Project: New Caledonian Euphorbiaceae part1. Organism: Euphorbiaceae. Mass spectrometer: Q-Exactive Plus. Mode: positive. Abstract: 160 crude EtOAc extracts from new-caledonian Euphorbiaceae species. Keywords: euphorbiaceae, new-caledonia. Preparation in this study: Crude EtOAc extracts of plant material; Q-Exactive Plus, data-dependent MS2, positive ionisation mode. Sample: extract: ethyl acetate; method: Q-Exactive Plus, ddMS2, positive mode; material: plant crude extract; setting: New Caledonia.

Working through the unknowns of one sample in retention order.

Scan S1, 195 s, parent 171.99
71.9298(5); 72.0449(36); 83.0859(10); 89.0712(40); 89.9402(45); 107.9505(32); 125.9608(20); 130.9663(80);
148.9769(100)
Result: Likely inorganic or metal-containing ion. (p = 0.80)

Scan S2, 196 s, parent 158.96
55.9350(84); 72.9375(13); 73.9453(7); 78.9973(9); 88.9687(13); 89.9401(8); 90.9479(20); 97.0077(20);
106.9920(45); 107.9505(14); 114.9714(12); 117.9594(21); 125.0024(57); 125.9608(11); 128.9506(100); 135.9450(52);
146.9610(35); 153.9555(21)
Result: Likely inorganic or metal-containing ion. (p = 0.80)

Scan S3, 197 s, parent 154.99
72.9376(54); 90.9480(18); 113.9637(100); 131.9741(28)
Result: Likely inorganic or metal-containing ion. (p = 0.80)

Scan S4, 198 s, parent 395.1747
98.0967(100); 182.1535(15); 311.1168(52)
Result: Small ions: 98.0967 C6H12N+.

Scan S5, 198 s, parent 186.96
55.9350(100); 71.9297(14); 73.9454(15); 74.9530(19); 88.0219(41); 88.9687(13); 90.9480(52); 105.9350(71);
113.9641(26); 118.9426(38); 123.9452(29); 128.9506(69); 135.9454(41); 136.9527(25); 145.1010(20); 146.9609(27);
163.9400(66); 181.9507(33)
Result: Likely inorganic or metal-containing ion. (p = 0.80)

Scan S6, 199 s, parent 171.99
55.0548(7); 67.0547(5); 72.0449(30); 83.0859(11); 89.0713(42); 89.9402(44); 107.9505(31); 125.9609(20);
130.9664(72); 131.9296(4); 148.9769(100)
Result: Likely inorganic or metal-containing ion. (p = 0.80)

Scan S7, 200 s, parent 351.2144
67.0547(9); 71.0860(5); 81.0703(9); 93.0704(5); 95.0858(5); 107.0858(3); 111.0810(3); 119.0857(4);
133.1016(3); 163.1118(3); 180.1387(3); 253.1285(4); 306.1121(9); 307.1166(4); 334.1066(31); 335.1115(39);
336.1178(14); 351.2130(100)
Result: Small ions: 133.1016 C10H13+, 119.0857 C9H11+, 111.0810 C7H11O+, 107.0858 C8H11+, 95.0858 C7H11+, 93.0704 C7H9+, 81.0703 C6H9+, 71.0860 C5H11+, 67.0547 C5H7+.

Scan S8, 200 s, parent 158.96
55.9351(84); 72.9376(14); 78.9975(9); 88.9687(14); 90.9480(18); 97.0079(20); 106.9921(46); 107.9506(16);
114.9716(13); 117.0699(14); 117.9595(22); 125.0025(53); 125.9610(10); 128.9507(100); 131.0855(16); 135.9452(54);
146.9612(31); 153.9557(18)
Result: Likely inorganic or metal-containing ion. (p = 0.80)

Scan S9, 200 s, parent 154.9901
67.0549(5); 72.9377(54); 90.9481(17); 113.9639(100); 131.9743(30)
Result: Likely inorganic or metal-containing ion. (p = 0.80)

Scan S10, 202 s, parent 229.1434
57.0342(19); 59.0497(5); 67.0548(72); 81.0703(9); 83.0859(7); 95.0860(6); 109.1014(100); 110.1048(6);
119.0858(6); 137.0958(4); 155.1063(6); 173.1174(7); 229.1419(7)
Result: Small ions: 173.1174 C9H17O3+, 109.1014 C8H13+, 95.0860 C7H11+, 83.0859 C6H11+, 81.0703 C6H9+, 67.0548 C5H7+, 57.0342 C3H5O+.

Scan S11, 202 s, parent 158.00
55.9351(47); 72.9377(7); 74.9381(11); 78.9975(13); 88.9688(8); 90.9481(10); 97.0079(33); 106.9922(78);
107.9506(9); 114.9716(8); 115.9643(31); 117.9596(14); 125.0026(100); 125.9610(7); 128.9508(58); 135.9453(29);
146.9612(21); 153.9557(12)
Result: Likely inorganic or metal-containing ion. (p = 0.80)

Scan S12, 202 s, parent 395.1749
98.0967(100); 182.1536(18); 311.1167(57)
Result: Small ions: 98.0967 C6H12N+.

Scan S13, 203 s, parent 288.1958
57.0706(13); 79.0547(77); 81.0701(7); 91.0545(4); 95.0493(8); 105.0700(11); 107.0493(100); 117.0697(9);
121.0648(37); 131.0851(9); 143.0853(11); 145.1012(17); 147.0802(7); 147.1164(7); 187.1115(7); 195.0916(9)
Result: Small ions: 145.1012 C11H13+, 143.0853 C11H11+, 121.0648 C8H9O+, 117.0697 C9H9+, 107.0493 C7H7O+, 105.0700 C8H9+, 95.0493 C6H7O+, 81.0701 C6H9+, 79.0547 C6H7+.

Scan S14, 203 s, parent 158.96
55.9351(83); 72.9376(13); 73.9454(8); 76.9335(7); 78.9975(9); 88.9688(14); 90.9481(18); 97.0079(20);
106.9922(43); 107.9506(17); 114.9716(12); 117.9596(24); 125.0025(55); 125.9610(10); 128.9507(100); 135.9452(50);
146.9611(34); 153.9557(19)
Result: Likely inorganic or metal-containing ion. (p = 0.80)

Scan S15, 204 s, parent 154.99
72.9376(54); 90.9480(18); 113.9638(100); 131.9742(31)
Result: Likely inorganic or metal-containing ion. (p = 0.80)

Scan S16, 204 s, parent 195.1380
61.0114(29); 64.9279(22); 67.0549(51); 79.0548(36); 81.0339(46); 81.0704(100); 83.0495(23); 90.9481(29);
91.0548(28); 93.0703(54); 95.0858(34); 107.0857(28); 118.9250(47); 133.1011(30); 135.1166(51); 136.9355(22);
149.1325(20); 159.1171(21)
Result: Small ions: 149.1325 C11H17+, 135.1166 C10H15+, 133.1011 C10H13+, 107.0857 C8H11+, 95.0858 C7H11+, 93.0703 C7H9+, 91.0548 C7H7+, 83.0495 C5H7O+, 81.0704 C6H9+, 81.0339 C5H5O+, 79.0548 C6H7+, 67.0549 C5H7+. Possible markers: 91.0548 (benzyl or tropylium).

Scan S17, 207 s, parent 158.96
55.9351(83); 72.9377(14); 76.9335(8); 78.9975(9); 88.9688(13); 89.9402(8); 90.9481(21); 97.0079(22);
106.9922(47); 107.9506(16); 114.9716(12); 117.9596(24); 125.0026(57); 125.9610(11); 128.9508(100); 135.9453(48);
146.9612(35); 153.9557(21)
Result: Likely inorganic or metal-containing ion. (p = 0.80)

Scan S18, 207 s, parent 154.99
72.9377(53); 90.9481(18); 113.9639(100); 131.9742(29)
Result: Likely inorganic or metal-containing ion. (p = 0.80)

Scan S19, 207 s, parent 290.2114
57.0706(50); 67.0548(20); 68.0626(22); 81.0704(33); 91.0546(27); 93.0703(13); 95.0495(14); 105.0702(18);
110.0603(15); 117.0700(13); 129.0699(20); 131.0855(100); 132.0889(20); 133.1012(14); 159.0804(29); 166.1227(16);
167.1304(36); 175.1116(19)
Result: Small ions: 166.1227 C10H16NO+, 133.1012 C10H13+, 131.0855 C10H11+, 129.0699 C10H9+, 117.0700 C9H9+, 110.0603 C6H8NO+, 105.0702 C8H9+, 95.0495 C6H7O+, 93.0703 C7H9+, 91.0546 C7H7+, 81.0704 C6H9+, 67.0548 C5H7+, 57.0706 C4H9+. Possible markers: 91.0546 (benzyl or tropylium).

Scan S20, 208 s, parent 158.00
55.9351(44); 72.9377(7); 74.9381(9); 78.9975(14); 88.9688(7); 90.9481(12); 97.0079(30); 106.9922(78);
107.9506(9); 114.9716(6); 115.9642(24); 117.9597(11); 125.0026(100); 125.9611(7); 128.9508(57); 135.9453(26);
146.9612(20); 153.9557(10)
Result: Likely inorganic or metal-containing ion. (p = 0.80)

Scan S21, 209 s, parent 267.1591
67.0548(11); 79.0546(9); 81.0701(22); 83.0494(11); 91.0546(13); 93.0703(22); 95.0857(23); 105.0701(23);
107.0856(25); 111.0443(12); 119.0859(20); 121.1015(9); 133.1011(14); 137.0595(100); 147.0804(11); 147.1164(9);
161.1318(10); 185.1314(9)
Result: Small ions: 133.1011 C10H13+, 119.0859 C9H11+, 111.0443 C6H7O2+, 107.0856 C8H11+, 105.0701 C8H9+, 95.0857 C7H11+, 93.0703 C7H9+, 91.0546 C7H7+, 83.0494 C5H7O+, 81.0701 C6H9+, 79.0546 C6H7+, 67.0548 C5H7+.

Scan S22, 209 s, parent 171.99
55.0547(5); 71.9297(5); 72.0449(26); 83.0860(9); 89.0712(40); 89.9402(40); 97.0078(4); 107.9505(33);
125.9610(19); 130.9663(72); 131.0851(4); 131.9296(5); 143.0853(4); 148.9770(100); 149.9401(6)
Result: Likely inorganic or metal-containing ion. (p = 0.80)

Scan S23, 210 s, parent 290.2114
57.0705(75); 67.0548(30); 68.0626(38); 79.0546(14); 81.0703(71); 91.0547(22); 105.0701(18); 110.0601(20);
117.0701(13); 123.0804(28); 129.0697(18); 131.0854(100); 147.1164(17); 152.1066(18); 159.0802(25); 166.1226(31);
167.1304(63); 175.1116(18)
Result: Small ions: 166.1226 C10H16NO+, 131.0854 C10H11+, 129.0697 C10H9+, 123.0804 C8H11O+, 117.0701 C9H9+, 110.0601 C6H8NO+, 105.0701 C8H9+, 91.0547 C7H7+, 81.0703 C6H9+, 79.0546 C6H7+, 67.0548 C5H7+, 57.0705 C4H9+. Possible markers: 91.0547 (benzyl or tropylium).

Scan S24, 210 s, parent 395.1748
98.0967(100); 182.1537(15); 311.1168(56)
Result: Small ions: 98.0967 C6H12N+.

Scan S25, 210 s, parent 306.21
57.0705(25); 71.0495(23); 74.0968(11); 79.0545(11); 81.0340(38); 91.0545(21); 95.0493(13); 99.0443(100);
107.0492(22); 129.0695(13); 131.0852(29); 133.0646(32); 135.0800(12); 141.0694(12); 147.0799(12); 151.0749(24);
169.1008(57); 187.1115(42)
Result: Small ions: 99.0443 C5H7O2+, 95.0493 C6H7O+, 91.0545 C7H7+, 81.0340 C5H5O+, 79.0545 C6H7+, 74.0968 C4H12N+, 71.0495 C4H7O+, 57.0705 C4H9+. Possible markers: 91.0545 (benzyl or tropylium).
